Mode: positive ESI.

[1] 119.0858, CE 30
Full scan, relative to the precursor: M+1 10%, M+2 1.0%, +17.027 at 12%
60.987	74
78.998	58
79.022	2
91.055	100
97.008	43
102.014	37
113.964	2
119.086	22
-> Ion formula C9H11+; adduct and structure open. Possibly formed in the source. Some main peaks are unassigned, so the spectrum may be mixed. RT 175 s.

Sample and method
Acquired on: Thermo Q Exactive Orbitrap
Run type: pooled QC
Method: positive mode, reversed phase
Sample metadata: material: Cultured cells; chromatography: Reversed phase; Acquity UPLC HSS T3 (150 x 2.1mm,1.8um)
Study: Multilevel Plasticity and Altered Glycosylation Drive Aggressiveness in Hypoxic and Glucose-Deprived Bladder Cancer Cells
